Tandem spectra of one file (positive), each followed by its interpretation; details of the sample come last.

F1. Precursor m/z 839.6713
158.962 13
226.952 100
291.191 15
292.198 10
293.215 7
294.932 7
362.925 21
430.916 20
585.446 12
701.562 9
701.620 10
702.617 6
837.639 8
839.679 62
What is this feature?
Ion formula probably C47H95N2NaO6P+. What was isolated is the M+2 isotope of that ion. tR 578 s.

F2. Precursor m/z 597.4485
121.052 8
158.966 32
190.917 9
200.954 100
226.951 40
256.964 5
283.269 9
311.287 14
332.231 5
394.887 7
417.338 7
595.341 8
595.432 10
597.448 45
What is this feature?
Ion formula probably C36H62NaO5+. This ion alone may not settle the call. Some main peaks are unassigned, so the spectrum may be mixed. tR 557 s.

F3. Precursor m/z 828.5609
146.956 9
146.984 24
184.073 100
185.075 12
281.937 5
327.225 5
329.247 7 C22H33O2+
429.347 5
457.188 5
623.496 6
645.482 38
646.496 11
769.469 10
769.511 7
What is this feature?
Ion formula probably C47H84KNO6P+. This ion alone may not settle the call. (p = 0.63). tR 478 s.

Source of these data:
Source given for the study: animalia
Instrument: maXis
Preparation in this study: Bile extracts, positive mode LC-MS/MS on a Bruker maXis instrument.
Method: positive mode LC-MS/MS, maXis
Material: bile
Title: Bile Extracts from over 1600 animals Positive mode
